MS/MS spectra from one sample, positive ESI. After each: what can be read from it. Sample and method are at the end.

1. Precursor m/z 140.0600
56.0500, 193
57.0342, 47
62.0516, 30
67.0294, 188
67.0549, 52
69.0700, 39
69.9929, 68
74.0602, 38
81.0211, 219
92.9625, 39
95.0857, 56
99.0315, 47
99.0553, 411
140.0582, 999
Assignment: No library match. No formula scored well. Elutes at 0.4 min.

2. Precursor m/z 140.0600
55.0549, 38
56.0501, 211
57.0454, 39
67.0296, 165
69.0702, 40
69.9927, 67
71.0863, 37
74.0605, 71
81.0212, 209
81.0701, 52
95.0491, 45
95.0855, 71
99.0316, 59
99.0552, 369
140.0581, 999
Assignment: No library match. No formula scored well. Elutes at 0.8 min.

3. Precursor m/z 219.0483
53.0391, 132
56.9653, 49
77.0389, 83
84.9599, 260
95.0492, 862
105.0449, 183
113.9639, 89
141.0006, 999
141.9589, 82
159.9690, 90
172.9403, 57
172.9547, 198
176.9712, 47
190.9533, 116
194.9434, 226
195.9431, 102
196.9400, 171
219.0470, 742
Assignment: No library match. Ranked ion formulas (unconfirmed): C12H11O2S+ 0.13. Precursor loses C6H6 to 141.0006. Elutes at 0.8 min.

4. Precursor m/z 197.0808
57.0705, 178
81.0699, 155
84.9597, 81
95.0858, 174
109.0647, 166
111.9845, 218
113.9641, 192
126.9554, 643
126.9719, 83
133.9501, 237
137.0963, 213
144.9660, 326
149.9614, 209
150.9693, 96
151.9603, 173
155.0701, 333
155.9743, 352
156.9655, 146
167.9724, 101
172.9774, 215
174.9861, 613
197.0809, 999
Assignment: Tentative composition C10H13O4+. Some main peaks are unassigned, so the spectrum may be mixed. Elutes at 0.8 min.

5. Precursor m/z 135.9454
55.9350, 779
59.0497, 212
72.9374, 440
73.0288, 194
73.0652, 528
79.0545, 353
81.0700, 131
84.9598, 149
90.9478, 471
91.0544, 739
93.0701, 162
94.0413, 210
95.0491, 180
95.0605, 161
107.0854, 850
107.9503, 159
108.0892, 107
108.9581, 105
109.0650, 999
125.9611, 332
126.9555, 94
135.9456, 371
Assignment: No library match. No formula scored well. Precursor loses CO to 107.9503. Elutes at 0.9 min.

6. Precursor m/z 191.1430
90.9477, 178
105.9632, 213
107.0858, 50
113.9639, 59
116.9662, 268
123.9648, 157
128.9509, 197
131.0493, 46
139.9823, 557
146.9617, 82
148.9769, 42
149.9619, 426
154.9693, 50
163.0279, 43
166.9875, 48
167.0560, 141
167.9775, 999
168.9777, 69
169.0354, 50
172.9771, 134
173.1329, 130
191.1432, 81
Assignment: Tentative composition C13H19O+. Some main peaks are unassigned, so the spectrum may be mixed. Elutes at 1.0 min.

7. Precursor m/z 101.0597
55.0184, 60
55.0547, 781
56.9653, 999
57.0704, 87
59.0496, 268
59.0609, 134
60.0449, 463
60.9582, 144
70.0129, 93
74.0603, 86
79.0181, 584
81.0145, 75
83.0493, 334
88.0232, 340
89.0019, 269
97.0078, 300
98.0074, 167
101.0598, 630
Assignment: C5H9O2+; most likely C5H8O2 as [M+H]+. No structure assigned. Some main peaks are unassigned, so the spectrum may be mixed. Elutes at 1.0 min.

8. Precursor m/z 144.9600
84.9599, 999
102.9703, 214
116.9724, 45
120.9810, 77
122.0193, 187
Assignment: Reads as inorganic or metal-containing ion. Estimated probability 0.80. Elutes at 1.1 min.

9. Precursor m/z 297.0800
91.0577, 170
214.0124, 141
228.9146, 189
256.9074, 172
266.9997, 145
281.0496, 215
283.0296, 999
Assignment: Reads as metal adduct ion. Estimated probability 0.63. Elutes at 1.1 min.

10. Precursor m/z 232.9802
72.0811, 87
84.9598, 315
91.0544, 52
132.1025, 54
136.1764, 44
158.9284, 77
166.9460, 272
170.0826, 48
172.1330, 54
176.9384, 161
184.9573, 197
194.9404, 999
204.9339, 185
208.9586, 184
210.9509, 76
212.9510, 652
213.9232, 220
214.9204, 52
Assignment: Reads as inorganic or metal-containing ion. Estimated probability 0.80. Elutes at 1.1 min.

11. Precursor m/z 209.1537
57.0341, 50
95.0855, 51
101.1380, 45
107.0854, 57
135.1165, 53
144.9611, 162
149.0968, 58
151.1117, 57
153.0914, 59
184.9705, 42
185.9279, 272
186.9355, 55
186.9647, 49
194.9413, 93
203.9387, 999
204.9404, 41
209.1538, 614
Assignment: Tentative composition C13H21O2+. This spectrum alone may not be enough to confirm it. Some main peaks are unassigned, so the spectrum may be mixed. Elutes at 1.1 min.

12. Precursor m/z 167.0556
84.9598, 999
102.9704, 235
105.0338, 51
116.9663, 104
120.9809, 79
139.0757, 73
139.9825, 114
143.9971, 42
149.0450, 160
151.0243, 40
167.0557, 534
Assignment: Tentative composition C6H7N4O2+. This spectrum alone may not be enough to confirm it. Some main peaks are unassigned, so the spectrum may be mixed. Elutes at 1.2 min.

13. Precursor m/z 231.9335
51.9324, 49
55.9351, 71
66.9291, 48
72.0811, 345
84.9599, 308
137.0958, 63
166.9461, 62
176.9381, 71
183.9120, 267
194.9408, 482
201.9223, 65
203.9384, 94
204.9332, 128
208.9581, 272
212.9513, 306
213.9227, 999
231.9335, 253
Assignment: Reads as inorganic or metal-containing ion. Estimated probability 0.65. Elutes at 1.2 min.

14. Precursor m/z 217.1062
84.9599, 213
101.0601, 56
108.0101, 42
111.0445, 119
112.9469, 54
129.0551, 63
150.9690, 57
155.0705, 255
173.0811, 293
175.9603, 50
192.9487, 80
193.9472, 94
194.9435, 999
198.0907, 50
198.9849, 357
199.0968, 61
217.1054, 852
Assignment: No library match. No formula scored well. Elutes at 1.3 min.

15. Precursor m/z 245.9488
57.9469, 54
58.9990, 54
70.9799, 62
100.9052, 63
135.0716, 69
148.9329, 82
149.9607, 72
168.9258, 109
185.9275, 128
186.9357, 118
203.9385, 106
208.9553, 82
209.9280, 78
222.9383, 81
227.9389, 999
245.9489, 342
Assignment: Reads as inorganic or metal-containing ion. Estimated probability 0.80. Elutes at 1.3 min.

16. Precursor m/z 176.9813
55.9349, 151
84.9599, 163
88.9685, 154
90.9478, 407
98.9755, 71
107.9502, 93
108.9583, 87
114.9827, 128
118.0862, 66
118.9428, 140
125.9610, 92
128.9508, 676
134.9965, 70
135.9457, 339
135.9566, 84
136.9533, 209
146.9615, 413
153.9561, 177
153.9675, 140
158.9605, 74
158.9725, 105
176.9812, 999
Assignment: Reads as inorganic or metal-containing ion. Estimated probability 0.80. Elutes at 1.3 min.

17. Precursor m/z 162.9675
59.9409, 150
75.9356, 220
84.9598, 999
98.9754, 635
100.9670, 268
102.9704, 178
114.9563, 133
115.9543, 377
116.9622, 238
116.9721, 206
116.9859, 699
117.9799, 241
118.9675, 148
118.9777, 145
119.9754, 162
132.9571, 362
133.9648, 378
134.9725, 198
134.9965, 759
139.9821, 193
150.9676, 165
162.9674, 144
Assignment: Reads as inorganic or metal-containing ion. Estimated probability 0.65. Elutes at 1.3 min.

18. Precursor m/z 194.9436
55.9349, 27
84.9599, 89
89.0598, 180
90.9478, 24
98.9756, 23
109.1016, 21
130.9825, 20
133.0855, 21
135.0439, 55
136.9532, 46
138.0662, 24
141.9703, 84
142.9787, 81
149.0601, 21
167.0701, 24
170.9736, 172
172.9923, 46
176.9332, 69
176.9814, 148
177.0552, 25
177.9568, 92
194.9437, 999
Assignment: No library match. No formula scored well. Precursor loses H2O to 176.9332. Elutes at 1.3 min.

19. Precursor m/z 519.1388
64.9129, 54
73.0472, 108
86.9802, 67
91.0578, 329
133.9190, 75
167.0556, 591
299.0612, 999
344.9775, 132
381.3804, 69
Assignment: Reads as siloxane background ion. Estimated probability 0.95. Elutes at 1.3 min.

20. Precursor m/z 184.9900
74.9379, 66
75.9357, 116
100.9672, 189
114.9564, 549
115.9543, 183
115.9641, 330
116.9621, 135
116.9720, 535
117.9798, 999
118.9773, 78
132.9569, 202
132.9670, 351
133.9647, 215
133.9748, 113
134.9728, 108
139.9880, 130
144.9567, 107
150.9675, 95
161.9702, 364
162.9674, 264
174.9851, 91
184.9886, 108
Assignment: Reads as inorganic or metal-containing ion. Estimated probability 0.80. Elutes at 1.4 min.

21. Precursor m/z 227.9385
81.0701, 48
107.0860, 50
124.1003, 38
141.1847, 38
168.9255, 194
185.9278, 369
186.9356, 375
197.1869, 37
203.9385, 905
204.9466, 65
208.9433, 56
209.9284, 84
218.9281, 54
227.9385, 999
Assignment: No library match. No formula scored well. Precursor loses C2H2O to 185.9278. Elutes at 1.4 min.

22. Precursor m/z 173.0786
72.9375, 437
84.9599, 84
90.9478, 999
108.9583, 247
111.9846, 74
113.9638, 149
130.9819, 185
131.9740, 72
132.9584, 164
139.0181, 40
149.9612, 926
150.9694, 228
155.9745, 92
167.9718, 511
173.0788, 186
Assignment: Tentative composition C6H14NaO4+. This spectrum alone may not be enough to confirm it. Some main peaks are unassigned, so the spectrum may be mixed. Elutes at 1.4 min.

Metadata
MS platform: Q-Exactive plus
Run type: blank
Project: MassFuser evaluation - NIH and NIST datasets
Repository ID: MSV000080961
